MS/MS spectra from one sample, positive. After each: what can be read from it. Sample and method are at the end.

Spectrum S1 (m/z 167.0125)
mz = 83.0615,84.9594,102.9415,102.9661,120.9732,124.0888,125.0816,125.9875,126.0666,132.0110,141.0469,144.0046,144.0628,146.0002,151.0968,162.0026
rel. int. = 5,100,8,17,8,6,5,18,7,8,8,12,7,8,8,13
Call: Probably not a sample metabolite as such: calcium adduct ion, CaC5H7N2O2+. A better scan would help confirm this. (p = 0.85). It comes off at 4.9 min.

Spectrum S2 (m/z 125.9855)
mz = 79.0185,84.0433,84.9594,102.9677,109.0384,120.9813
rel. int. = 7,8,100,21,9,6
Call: Probably not a sample metabolite as such: calcium adduct ion, CaC3H4NO2+. (p = 0.89). It comes off at 4.9 min.

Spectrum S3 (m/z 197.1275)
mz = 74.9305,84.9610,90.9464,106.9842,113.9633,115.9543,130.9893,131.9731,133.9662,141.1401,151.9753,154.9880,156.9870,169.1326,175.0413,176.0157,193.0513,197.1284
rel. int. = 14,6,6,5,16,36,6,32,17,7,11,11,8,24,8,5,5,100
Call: Ion formula probably C10H17N2O2+. A better scan would help confirm this. Much of the strong signal is not assigned to this ion. It comes off at 5.0 min.

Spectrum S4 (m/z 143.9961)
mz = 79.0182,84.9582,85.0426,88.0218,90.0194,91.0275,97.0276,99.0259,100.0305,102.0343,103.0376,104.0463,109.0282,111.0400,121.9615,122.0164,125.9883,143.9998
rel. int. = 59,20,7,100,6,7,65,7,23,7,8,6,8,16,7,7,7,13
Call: By mass alone: 79.0182 C5H3O+. It comes off at 5.4 min.

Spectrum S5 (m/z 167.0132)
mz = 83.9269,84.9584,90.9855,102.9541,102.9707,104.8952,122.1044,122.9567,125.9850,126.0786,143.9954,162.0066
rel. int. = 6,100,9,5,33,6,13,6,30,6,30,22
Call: Likely inorganic or metal-containing ion. (p = 0.80). It comes off at 5.5 min.

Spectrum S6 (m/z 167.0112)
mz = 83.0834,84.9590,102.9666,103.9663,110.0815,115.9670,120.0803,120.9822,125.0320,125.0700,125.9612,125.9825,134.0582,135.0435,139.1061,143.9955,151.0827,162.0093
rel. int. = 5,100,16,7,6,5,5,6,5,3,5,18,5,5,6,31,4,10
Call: Probably not a sample metabolite as such: calcium adduct ion, CaC5H7N2O2+. (p = 0.86). It comes off at 5.5 min.

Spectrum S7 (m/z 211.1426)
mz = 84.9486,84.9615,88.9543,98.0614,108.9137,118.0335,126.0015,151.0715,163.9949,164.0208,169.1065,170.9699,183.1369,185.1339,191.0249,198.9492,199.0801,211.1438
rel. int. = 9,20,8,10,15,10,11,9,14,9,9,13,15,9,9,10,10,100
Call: Ion formula probably C11H19N2O2+. A better scan would help confirm this. It comes off at 5.7 min.

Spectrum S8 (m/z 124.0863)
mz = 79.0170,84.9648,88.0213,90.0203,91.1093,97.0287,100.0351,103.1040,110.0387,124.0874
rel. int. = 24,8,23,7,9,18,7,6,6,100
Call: Ion formula probably C6H10N3+. A better scan would help confirm this. It comes off at 6.1 min.

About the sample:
Acquired on: maXis
Method: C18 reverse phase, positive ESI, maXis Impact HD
Run type: blank
Project: HMP cultures full set
